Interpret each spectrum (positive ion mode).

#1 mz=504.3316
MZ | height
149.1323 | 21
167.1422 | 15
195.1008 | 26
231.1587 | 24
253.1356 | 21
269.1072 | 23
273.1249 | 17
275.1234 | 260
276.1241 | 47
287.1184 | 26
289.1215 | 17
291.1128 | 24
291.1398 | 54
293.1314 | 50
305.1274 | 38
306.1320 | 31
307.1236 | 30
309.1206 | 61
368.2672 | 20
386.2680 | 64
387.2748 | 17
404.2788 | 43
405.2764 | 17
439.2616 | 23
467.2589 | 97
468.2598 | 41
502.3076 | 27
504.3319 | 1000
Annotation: Ion formula probably C29H46NO6+. A better scan would help confirm this. RT = 4.7 min

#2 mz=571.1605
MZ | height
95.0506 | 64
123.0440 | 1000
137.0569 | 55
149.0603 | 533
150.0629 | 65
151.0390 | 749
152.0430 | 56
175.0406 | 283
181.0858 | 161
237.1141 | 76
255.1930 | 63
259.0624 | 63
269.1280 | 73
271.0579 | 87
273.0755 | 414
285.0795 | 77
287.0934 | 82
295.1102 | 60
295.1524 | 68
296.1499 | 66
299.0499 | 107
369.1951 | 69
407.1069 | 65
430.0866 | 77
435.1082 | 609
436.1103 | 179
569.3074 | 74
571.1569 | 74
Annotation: Ion formula probably C32H27O10+. Confidence 0.68. RT = 4.8 min.
Peaks: 571.1569: C32H27O10+ (precursor) | 435.1082: C24H19O8+ (loss of C8H8O2) | 273.0755: C15H13O5+ | 181.0858: C10H13O3+ | 151.0390: C8H7O3+ | 149.0603: C9H9O2+

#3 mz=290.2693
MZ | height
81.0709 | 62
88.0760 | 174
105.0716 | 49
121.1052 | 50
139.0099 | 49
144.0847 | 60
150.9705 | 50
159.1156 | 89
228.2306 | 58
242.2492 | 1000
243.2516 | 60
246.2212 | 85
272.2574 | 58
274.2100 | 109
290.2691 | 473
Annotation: Ion formula probably C16H36NO3+. This ion alone may not settle the call. RT = 5.2 min

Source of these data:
Source: Ceratotherium simum simum
Acquired on: maXis
Study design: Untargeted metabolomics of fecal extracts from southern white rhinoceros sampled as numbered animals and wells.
Extract: methanol
Material: feces
Method: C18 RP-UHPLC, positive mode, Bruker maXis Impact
Project: SD Zoo - TheWilds - Maxis
Repository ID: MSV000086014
